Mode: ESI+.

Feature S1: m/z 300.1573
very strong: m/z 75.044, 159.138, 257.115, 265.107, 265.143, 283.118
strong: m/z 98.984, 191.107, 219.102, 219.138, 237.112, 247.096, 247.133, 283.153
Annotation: Probably not a sample metabolite as such: calcium adduct ion, CaC10H27N3O3Na+. Retention 4.7 min.

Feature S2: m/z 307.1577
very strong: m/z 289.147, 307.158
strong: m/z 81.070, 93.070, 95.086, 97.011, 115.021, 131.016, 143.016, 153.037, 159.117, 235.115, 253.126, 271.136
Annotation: Mass differences fit H2O to 289.147, 2 H2O to 271.136, 3 H2O to 253.126. Tentative formulas, best first: C14H27O5S+ 0.88. The first would be C14H26O5S as [M+H]+. Under C14H27O5S+: fragment formulas: 289.147 C14H25O4S+, 271.136 C14H23O3S+, 253.126 C14H21O2S+, 235.115 C14H19OS+, 159.117 C12H15+, 153.037 C8H9OS+, 143.016 C6H7O2S+, 131.016 C5H7O2S+, 115.021 C5H7OS+, 97.011 C5H5S+, 95.086 C7H11+, 93.070 C7H9+, 81.070 C6H9+. Retention 5.2 min.

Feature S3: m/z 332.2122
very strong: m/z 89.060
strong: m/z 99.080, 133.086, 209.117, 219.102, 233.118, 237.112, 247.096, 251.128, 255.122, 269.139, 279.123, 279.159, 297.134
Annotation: Small ions: 99.080 C6H11O+, 89.060 C4H9O2+. Possible markers: 89.060 (polyethylene glycol unit). Retention 5.7 min.

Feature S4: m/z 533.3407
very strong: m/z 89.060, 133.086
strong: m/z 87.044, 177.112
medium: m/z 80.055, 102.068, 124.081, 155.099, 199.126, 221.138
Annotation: Small ions: 133.086 C6H13O3+, 89.060 C4H9O2+, 87.044 C4H7O2+. Possible markers: 133.086 (polyethylene glycol unit), 89.060 (polyethylene glycol unit). Retention 5.7 min.

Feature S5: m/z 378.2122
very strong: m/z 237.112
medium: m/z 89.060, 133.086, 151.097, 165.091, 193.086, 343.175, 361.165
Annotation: Likely formula C17H28O8 ([M+NH4]+, ion C17H32NO8+). Much of the strong signal is not assigned to this ion. Retention 6.2 min.

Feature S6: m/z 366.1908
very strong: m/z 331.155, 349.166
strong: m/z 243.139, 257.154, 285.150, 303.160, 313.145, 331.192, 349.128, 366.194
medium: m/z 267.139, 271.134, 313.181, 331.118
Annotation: Likely formula C19H24O6 ([M+NH4]+, ion C19H28NO6+). Retention 6.3 min.
Annotated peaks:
366.194: C19H28NO6+ precursor
331.155: C19H23O5+ (loss of H2O + NH3)
303.160: C18H23O4+ (loss of CH5NO2)
285.150: C18H21O3+ (loss of CH7NO3)
267.139: C18H19O2+ (loss of CH9NO4)
257.154: C17H21O2+
243.139: C16H19O2+

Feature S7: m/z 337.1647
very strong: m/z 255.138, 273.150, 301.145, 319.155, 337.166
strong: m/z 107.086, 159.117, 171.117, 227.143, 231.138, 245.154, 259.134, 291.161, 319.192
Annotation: Likely formula C18H24O6 ([M+H]+, ion C18H25O6+). Retention 6.4 min.
Annotated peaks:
337.166: C18H25O6+ precursor
273.150: C17H21O3+ (loss of CH2O2 + H2O)
255.138: C17H19O2+ (loss of CH6O4)
245.154: C16H21O2+ (loss of C2H4O4)
231.138: C15H19O2+
227.143: C16H19O+
171.117: C13H15+
159.117: C12H15+
107.086: C8H11+

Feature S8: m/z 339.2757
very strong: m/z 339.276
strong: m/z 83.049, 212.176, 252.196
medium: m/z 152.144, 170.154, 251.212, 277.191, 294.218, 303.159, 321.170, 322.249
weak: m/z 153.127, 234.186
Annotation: Best ion formula, uncertain: C18H35N4O2+. The call may need more than this one scan. Retention 6.5 min.
Annotated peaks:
339.276: C18H35N4O2+ precursor
322.249: C18H32N3O2+ (loss of NH3)
294.218: C16H28N3O2+ (loss of C2H7N)
252.196: C15H26NO2+ (loss of C3H9N3)
251.212: C15H27N2O+ (loss of C3H8N2O)
234.186: C15H24NO+
212.176: C11H22N3O+
170.154: C10H20NO+
153.127: C10H17O+
152.144: C10H18N+
83.049: C5H7O+

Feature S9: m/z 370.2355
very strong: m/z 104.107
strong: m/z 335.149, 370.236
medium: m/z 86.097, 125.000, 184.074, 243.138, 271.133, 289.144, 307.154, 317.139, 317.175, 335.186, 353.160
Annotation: A weak lead: LPC O-8:0, C16H36NO6P, [M+H]+. Retention 6.5 min.
Annotated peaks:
370.236: C16H37NO6P+ precursor
184.074: C5H15NO4P+
125.000: C2H6O4P+
104.107: C5H14NO+
86.097: C5H12N+

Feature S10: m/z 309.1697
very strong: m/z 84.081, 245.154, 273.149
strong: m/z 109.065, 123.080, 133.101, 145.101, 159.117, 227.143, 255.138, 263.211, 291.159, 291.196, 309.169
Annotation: Mass differences fit H2O to 291.159, 2 H2O to 273.149, 3 H2O to 255.138, CH2O2 + H2O to 245.154. Small ions: 159.117 C12H15+, 145.101 C11H13+, 133.101 C10H13+, 123.080 C8H11O+, 109.065 C7H9O+, 84.081 C5H10N+. Possible markers: 84.081 (lysine or pipecolate immonium). Retention 6.6 min.

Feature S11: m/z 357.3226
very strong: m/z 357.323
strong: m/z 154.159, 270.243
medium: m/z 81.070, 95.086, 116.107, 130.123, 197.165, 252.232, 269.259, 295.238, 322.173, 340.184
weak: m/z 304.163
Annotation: Small ions: 154.159 C10H20N+, 130.123 C7H16NO+, 116.107 C6H14NO+, 95.086 C7H11+, 81.070 C6H9+. Tentative formulas, best first: C19H41N4O2+ 0.17. Retention 6.7 min.

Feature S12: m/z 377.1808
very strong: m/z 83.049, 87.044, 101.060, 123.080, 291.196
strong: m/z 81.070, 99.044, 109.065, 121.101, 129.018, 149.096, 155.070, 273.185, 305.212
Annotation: Likely formula C17H28O9 ([M+H]+, ion C17H29O9+). A better scan would help confirm this. Retention 7.0 min.
Annotated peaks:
155.070: C8H11O3+
149.096: C10H13O+
129.018: C5H5O4+
123.080: C8H11O+
121.101: C9H13+
109.065: C7H9O+
101.060: C5H9O2+
99.044: C5H7O2+
87.044: C4H7O2+
83.049: C5H7O+
81.070: C6H9+

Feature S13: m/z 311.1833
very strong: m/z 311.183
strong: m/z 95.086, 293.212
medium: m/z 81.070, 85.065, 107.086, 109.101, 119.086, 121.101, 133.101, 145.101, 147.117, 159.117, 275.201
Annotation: Ion formula C15H28NaO5+; adduct and structure open. Another ion of the same compound would help confirm this. Retention 7.3 min.
Annotated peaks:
311.183: C15H28NaO5+ precursor
159.117: C12H15+
147.117: C11H15+
145.101: C11H13+
133.101: C10H13+
121.101: C9H13+
119.086: C9H11+
109.101: C8H13+
107.086: C8H11+
95.086: C7H11+
85.065: C5H9O+
81.070: C6H9+

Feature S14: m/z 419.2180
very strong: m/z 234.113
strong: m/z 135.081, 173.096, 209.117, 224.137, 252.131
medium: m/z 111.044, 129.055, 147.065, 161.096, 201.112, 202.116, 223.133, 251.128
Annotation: Likely formula C22H27NO6 ([M+NH4]+, ion C22H31N2O6+). Retention 7.5 min.
Annotated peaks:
251.128: C14H19O4+
234.113: C13H16NO3+
223.133: C13H19O3+
209.117: C12H17O3+
201.112: C10H17O4+
173.096: C12H13O+
161.096: C11H13O+
147.065: C6H11O4+
135.081: C9H11O+
129.055: C6H9O3+
111.044: C6H7O2+

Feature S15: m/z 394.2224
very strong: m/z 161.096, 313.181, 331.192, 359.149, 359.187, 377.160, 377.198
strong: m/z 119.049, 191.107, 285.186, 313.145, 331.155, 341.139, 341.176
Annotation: Likely formula C21H28O6 ([M+NH4]+, ion C21H32NO6+). Retention 7.6 min.
Annotated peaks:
331.155: C19H23O5+ (loss of C2H9NO)
313.145: C19H21O4+ (loss of C2H11NO2)
285.186: C19H25O2+
191.107: C12H15O2+
161.096: C11H13O+
119.049: C8H7O+

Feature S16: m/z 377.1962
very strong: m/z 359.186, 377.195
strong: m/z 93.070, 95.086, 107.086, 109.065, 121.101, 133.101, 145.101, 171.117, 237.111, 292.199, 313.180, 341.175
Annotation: Likely formula C21H28O6 ([M+H]+, ion C21H29O6+). Retention 7.6 min.
Annotated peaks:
377.195: C21H29O6+ precursor
359.186: C21H27O5+ (loss of H2O)
341.175: C21H25O4+ (loss of 2 H2O)
313.180: C20H25O3+ (loss of CH2O2 + H2O)
237.111: C13H17O4+
171.117: C13H15+
145.101: C11H13+
133.101: C10H13+
121.101: C9H13+
109.065: C7H9O+
107.086: C8H11+
95.086: C7H11+
93.070: C7H9+

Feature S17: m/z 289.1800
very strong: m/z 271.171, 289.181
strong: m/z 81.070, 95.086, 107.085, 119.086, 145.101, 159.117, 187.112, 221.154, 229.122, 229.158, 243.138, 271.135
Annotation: Ion formula C18H25O3+; adduct and structure open. Retention 7.9 min.
Annotated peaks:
289.181: C18H25O3+ precursor
243.138: C16H19O2+ (loss of C2H6O)
229.158: C16H21O+ (loss of C2H4O2)
229.122: C15H17O2+ (loss of C3H8O)
221.154: C14H21O2+ (loss of C4H4O)
187.112: C13H15O+
159.117: C12H15+
145.101: C11H13+
119.086: C9H11+
107.085: C8H11+
95.086: C7H11+
81.070: C6H9+

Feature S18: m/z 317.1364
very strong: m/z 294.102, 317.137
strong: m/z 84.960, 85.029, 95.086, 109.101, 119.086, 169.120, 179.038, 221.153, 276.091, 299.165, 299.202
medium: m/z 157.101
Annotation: Best ion formula, uncertain: C16H22NaO5+. The call may need more than this one scan. Retention 7.9 min.
Annotated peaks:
317.137: C16H22NaO5+ precursor
221.153: C14H21O2+ (loss of C2HNaO3)
169.120: C8H18NaO2+
157.101: C12H13+
119.086: C9H11+
109.101: C8H13+
95.086: C7H11+
85.029: C4H5O2+

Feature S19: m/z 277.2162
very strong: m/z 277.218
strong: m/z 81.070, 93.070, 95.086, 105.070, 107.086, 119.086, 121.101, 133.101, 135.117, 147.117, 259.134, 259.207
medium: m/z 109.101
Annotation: Ion formula C18H29O2+; adduct and structure open. A better scan would help confirm this. Retention 8.4 min.
Annotated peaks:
277.218: C18H29O2+ precursor
147.117: C11H15+
135.117: C10H15+
133.101: C10H13+
121.101: C9H13+
119.086: C9H11+
109.101: C8H13+
107.086: C8H11+
105.070: C8H9+
95.086: C7H11+
93.070: C7H9+
81.070: C6H9+

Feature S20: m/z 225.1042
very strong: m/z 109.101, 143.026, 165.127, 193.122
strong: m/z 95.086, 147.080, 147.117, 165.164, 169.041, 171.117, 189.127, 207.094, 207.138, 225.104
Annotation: Likely formula C13H17ClO ([M+H]+, ion C13H18ClO+). Retention 8.4 min.
Annotated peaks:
225.104: C13H18ClO+ precursor
207.094: C13H16Cl+ (loss of H2O)
189.127: C13H17O+ (loss of HCl)
171.117: C13H15+ (loss of H3ClO)
169.041: C9H10ClO+ (loss of C4H8)
165.127: C11H17O+ (loss of C2HCl)
147.117: C11H15+ (loss of C2H3ClO)
147.080: C10H11O+ (loss of C3H7Cl)
143.026: C7H8ClO+ (loss of C6H10)
109.101: C8H13+
95.086: C7H11+

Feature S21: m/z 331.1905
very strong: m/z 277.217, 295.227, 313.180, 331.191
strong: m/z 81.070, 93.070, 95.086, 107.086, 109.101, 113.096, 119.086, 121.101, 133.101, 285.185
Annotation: Ion formula C20H27O4+; adduct and structure open. Retention 8.5 min.
Annotated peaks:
331.191: C20H27O4+ precursor
313.180: C20H25O3+ (loss of H2O)
285.185: C19H25O2+ (loss of CH2O2)
133.101: C10H13+
121.101: C9H13+
119.086: C9H11+
113.096: C7H13O+
109.101: C8H13+
107.086: C8H11+
95.086: C7H11+
93.070: C7H9+
81.070: C6H9+

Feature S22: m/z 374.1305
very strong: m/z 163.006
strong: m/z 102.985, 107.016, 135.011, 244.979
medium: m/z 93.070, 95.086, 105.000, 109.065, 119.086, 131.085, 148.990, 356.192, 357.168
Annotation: Best ion formula, uncertain: C13H28NO7S2+. Retention 8.6 min.
Chance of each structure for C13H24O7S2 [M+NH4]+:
COC(=O)CSC(C(=O)OC(C)(C)C)S(=O)(=O)OC(C)(C)C (in silico) (0.10)
none of these (0.90)
Annotated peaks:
244.979: C5H9O7S2+
163.006: C5H7O4S+
148.990: C4H5O4S+
135.011: C4H7O3S+
131.085: C10H11+
119.086: C9H11+
109.065: C7H9O+
107.016: C3H7O2S+
105.000: C3H5O2S+
102.985: C3H3O2S+
95.086: C7H11+
93.070: C7H9+

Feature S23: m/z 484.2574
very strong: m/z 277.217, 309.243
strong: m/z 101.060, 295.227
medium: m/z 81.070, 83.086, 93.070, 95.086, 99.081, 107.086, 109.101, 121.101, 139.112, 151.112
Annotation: Likely formula C21H38O9S ([M+NH4]+, ion C21H42NO9S+). Retention 8.7 min.
Annotated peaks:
309.243: C19H33O3+
295.227: C18H31O3+
277.217: C18H29O2+
151.112: C10H15O+
139.112: C9H15O+
121.101: C9H13+
109.101: C8H13+
107.086: C8H11+
101.060: C5H9O2+
99.081: C6H11O+
95.086: C7H11+
93.070: C7H9+
83.086: C6H11+
81.070: C6H9+

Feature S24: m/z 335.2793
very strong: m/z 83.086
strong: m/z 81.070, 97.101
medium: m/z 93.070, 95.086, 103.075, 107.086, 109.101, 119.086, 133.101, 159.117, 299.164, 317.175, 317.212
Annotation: Likely formula C18H38O5 ([M+H]+, ion C18H39O5+). Retention 8.7 min.
Annotated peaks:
159.117: C12H15+
133.101: C10H13+
119.086: C9H11+
109.101: C8H13+
107.086: C8H11+
103.075: C5H11O2+
97.101: C7H13+
95.086: C7H11+
93.070: C7H9+
83.086: C6H11+
81.070: C6H9+

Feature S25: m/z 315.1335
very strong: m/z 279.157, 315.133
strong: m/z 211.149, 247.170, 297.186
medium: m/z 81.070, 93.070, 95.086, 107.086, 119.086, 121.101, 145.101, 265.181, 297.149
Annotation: Likely formula C14H25ClO4 ([M+Na]+, ion C14H25ClNaO4+). Retention 8.8 min.
Annotated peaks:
315.133: C14H25ClNaO4+ precursor
279.157: C14H24NaO4+ (loss of HCl)
145.101: C11H13+
121.101: C9H13+
119.086: C9H11+
107.086: C8H11+
95.086: C7H11+
93.070: C7H9+
81.070: C6H9+

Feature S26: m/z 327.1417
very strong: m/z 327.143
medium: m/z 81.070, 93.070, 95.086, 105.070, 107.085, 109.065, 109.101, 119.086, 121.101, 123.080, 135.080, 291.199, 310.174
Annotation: Likely formula C14H24O7 ([M+Na]+, ion C14H24NaO7+). Likely class: Carboxylic acids and derivatives. Another ion of the same compound would help confirm this. Retention 8.8 min.
Annotated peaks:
327.143: C14H24NaO7+ precursor
135.080: C9H11O+
123.080: C8H11O+
121.101: C9H13+
119.086: C9H11+
109.101: C8H13+
109.065: C7H9O+
107.085: C8H11+
105.070: C8H9+
95.086: C7H11+
93.070: C7H9+
81.070: C6H9+

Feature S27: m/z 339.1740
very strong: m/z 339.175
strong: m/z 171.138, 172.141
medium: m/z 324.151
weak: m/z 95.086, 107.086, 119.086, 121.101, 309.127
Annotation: Small ions: 171.138 C10H19O2+, 107.086 C8H11+. Retention 8.9 min.

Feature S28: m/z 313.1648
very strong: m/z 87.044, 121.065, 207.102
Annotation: Likely formula C16H24O6 ([M+H]+, ion C16H25O6+). Retention 8.9 min.
Chance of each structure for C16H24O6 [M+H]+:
COc1ccc(CCC(=O)OCCOCCOCCO)cc1 (in silico) (0.16)
none of these (0.84)
Annotated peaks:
207.102: C12H15O3+
121.065: C8H9O+
87.044: C4H7O2+

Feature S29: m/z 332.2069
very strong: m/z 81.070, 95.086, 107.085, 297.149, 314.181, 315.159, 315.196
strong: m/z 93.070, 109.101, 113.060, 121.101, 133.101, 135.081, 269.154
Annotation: Best ion formula, uncertain: C16H30NO6+. Retention 9.0 min.
Annotated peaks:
135.081: C9H11O+
133.101: C10H13+
121.101: C9H13+
113.060: C6H9O2+
109.101: C8H13+
107.085: C8H11+
95.086: C7H11+
93.070: C7H9+
81.070: C6H9+

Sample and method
Source given for the study: environmental samples
Acquired on: Q Exactive
Study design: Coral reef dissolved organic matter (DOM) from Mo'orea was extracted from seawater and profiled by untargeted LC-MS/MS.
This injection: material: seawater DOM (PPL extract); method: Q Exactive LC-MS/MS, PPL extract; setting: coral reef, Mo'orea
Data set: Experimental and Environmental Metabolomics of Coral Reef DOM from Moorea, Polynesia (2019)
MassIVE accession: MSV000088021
